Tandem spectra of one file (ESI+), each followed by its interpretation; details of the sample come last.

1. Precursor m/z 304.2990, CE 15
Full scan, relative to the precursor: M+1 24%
Dominant (50-100%):
212.2369 [C14H30N+ (loss of C7H8)], 304.2994 [precursor]
Major (20-50%):
213.2400
Minor (5-20%):
212.2440, 262.1801, 200.1042, 214.1208, 170.0773, 290.1768
Trace (0-5%):
250.9654, 229.1392, 250.9022, 233.0909, 291.9907, 240.7837, 222.9340, 210.1342, 242.1133, 266.9956, 184.1342, 134.1017, 136.0756, 152.8969, 245.1107, 278.6992, 162.0651, 131.9693, 146.9786, 243.1642, 104.1042, 108.0571, 289.3254, 176.1067, 151.0534, 248.7290, 204.0809
Result: [M]+ of C21H38N; a weak lead is Benzododecinium, CCCCCCCCCCCC[N+](C)(C)Cc1ccccc1 or something close to it. Observed at 3.6 min.
Candidates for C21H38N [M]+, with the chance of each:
- 34% Benzododecinium, CCCCCCCCCCCC[N+](C)(C)Cc1ccccc1
- 66% other

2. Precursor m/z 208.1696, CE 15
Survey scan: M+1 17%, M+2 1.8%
Dominant (50-100%):
208.1695 [precursor], 192.1380 [C12H18NO+ (loss of CH4)]
Major (20-50%):
193.1450 [C12H19NO+•], 178.1225 [C11H16NO+ (loss of C2H6)]
Minor (5-20%):
176.1095, 162.0909, 177.1165, 163.0998, 165.1147 [C10H15NO+•], 148.0739
Trace (0-5%):
176.1039, 136.0770, 194.1445, 179.1174, 179.1279, 109.0539, 161.1081, 107.0600, 191.1559, 140.1102, 193.1685, 109.0887, 194.1512, 151.0347, 149.0867, 192.0074, 167.1197, 166.1178, 177.1920, 123.0548, 134.1061
Result: Likely formula C13H21NO ([M+H]+, ion C13H22NO+). A better scan would help confirm this. Observed at 3.6 min.

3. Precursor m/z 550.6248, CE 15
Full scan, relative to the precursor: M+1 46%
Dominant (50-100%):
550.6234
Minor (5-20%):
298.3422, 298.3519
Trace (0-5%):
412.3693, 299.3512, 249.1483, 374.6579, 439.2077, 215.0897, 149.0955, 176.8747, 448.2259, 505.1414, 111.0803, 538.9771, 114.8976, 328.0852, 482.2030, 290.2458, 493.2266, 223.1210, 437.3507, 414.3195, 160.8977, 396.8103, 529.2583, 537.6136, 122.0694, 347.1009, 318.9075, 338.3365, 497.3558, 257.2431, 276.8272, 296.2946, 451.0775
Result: Fragments with one fitting formula: 149.0955 C10H13O+, 111.0803 C7H11O+. Observed at 4.1 min.

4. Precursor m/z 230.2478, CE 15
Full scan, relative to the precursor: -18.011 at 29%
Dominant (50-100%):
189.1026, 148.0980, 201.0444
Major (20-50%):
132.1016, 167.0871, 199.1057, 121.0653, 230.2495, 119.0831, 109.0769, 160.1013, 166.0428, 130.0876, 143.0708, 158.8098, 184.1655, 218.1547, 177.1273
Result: Best ion formula, uncertain: C14H32NO+. A better scan would help confirm this. Some main peaks are unassigned, so the spectrum may be mixed. Observed at 4.0 min.

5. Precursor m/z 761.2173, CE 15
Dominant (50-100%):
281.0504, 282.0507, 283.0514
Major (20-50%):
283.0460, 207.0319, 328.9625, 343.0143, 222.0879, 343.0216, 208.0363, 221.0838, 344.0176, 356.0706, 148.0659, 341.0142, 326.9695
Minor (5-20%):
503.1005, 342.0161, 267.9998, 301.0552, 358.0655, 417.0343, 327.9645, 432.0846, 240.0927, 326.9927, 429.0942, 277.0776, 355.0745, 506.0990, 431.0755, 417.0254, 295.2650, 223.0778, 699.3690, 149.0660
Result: Likely siloxane background ion. A better scan would help confirm this. The spectrum may be mixed. Observed at 3.2 min.

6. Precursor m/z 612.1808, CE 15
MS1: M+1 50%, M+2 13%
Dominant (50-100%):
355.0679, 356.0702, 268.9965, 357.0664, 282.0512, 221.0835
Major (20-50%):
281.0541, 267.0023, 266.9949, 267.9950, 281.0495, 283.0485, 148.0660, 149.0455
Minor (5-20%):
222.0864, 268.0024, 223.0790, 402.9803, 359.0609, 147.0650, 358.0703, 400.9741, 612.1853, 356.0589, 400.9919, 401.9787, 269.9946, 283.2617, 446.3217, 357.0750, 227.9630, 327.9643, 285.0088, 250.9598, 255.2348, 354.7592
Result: Fragments with one fitting formula: 149.0455 C6H5N4O+, 147.0650 C6H11O4+. Observed at 3.5 min.

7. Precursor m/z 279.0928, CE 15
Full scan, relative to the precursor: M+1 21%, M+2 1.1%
Dominant (50-100%):
201.0464 [C12H10OP+ (piece *P(=O)(c1ccccc1)c1ccccc1)]
Major (20-50%):
279.0927 [precursor]
Minor (5-20%):
173.0495, 202.0495, 183.0376, 171.0363
Trace (0-5%):
154.0766, 133.0226, 129.0696
Result: C18H15OP, seen as [M+H]+; assigned to Triphenylphosphine oxide, O=P(c1ccccc1)(c1ccccc1)c1ccccc1. A better scan would help confirm this. Observed at 3.6 min.
Candidates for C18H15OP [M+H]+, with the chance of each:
- 93% Triphenylphosphine oxide, O=P(c1ccccc1)(c1ccccc1)c1ccccc1
- 7% other

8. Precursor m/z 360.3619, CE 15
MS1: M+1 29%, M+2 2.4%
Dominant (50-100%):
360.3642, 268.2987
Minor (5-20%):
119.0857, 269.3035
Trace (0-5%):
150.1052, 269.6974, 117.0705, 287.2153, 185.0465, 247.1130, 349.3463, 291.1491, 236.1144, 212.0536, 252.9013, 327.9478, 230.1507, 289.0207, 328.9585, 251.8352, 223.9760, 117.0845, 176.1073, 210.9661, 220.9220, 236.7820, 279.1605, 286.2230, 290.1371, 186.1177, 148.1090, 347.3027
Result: Ranked ion formulas (unconfirmed): C25H46N+ (score 0.36, explains 30%). Fragments with one fitting formula: 119.0857 C9H11+. Observed at 4.0 min.

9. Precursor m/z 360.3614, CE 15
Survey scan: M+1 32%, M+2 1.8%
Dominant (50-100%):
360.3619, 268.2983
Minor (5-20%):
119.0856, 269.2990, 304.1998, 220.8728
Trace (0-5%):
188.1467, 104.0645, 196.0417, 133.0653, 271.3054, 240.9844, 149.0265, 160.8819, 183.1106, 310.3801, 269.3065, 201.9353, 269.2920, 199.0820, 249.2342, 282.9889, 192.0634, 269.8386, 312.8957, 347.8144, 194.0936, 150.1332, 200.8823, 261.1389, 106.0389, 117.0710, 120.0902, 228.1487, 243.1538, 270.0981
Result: Best ion formula, uncertain: C25H46N+. Observed at 3.4 min.

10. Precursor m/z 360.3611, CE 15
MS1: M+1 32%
Dominant (50-100%):
360.3615 [precursor], 268.2987 [C18H38N+ (loss of C7H8)]
Minor (5-20%):
150.0966
Trace (0-5%):
208.1694, 316.2991 [C22H38N+ (loss of C3H8)], 325.9874, 119.0865, 272.2524, 269.2955, 268.8115, 117.0770, 151.1261, 240.2690, 242.2863, 212.2346, 186.2222, 190.1423, 193.0324, 278.2808, 289.2678, 270.3043, 288.9094, 259.1640, 281.3030, 324.7032, 301.2058, 226.1857, 142.0728, 175.1474, 240.9417, 260.1347, 268.2678, 345.0094, 348.2007, 192.9822, 330.2381
Result: Composition C25H46N+; not identified further. A better scan would help confirm this. Observed at 3.7 min.
Candidates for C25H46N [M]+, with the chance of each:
- 20% Cetalkonium, CCCCCCCCCCCCCCCC[N+](C)(C)Cc1ccccc1
- 80% other

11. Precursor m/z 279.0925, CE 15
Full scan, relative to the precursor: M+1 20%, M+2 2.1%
Dominant (50-100%):
201.0463 [C12H10OP+ (loss of C6H6)]
Major (20-50%):
279.0911 [precursor]
Minor (5-20%):
173.0510, 202.0505, 171.0369, 183.0382, 129.0697, 128.0619, 234.2870
Trace (0-5%):
183.0334, 154.0755, 184.0409, 262.1829, 174.0543, 133.0201, 248.9924
Result: Likely formula C18H15OP ([M+H]+, ion C18H16OP+). Class: Benzene and substituted derivatives. A better scan would help confirm this. Observed at 4.2 min.
Candidates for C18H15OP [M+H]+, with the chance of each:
- 10% Triphenylphosphine oxide, O=P(c1ccccc1)(c1ccccc1)c1ccccc1
- 90% other

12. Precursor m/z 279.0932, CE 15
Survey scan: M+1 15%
Dominant (50-100%):
201.0461 [C12H10OP+ (loss of C6H6)]
Major (20-50%):
279.0936 [precursor]
Minor (5-20%):
173.0537, 202.0503, 171.0368, 154.0797, 128.0613, 183.0349
Trace (0-5%):
248.9882, 153.0704, 122.9975
Result: Tentatively Triphenylphosphine oxide, O=P(c1ccccc1)(c1ccccc1)c1ccccc1 (C18H15OP, [M+H]+). Class: Benzene and substituted derivatives. A better scan would help confirm this. Observed at 3.1 min.
Candidates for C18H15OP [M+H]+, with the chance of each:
- 70% Triphenylphosphine oxide, O=P(c1ccccc1)(c1ccccc1)c1ccccc1
- 30% other

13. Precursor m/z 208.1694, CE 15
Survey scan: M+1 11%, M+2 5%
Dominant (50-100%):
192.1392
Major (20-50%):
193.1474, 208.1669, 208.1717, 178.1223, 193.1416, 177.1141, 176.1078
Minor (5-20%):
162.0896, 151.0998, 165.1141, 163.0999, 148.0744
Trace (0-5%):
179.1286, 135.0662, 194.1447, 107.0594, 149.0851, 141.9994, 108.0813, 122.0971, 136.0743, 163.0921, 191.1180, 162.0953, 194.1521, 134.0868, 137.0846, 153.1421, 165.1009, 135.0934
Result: Best ion formula, uncertain: C13H22NO+. A better scan would help confirm this. Observed at 3.1 min.

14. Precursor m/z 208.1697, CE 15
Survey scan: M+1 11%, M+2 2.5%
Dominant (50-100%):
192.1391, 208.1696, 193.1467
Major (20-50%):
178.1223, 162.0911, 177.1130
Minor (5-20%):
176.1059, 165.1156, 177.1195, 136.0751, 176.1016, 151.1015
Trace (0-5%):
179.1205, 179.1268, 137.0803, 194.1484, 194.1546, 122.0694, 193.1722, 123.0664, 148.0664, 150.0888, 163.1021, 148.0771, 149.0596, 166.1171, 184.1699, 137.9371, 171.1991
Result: Best ion formula, uncertain: C13H22NO+. A better scan would help confirm this. Observed at 3.9 min.

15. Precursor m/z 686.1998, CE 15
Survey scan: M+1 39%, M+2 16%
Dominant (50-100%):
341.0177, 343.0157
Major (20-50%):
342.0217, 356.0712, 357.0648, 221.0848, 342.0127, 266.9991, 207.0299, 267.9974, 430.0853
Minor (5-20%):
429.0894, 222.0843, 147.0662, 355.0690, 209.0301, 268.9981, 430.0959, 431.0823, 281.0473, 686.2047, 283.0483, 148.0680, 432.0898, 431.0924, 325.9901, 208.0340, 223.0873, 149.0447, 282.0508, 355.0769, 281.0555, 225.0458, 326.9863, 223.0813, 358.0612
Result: Ranked ion formulas (unconfirmed): C27H31F3N7O11+ (score 0.18, explains 100%). Fragments with one fitting formula: 147.0662 C7H7N4+. Observed at 3.1 min.

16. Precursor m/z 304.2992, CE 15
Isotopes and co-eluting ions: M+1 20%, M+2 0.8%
Dominant (50-100%):
304.2989 [precursor], 212.2368 [C14H30N+ (loss of C7H8)]
Minor (5-20%):
213.2402, 190.1101, 262.1781
Trace (0-5%):
302.7061, 262.1843, 244.1693, 190.0847, 243.1459, 249.1110, 212.2707, 188.9279, 149.1320, 178.0155, 243.2828, 266.9913, 135.1034, 149.0832, 250.9687, 272.1689, 199.1117, 222.9371, 295.2964, 213.2327, 289.8140, 224.7615, 248.9962, 279.2286, 132.0221, 213.0417, 214.2454
Result: [M]+ of C21H38N; a weak lead is Benzododecinium, CCCCCCCCCCCC[N+](C)(C)Cc1ccccc1 or something close to it. Observed at 3.9 min.
Candidates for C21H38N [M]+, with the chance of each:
- 34% Benzododecinium, CCCCCCCCCCCC[N+](C)(C)Cc1ccccc1
- 66% other

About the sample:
Mass spectrometer: Waters SYNAPT G2-S
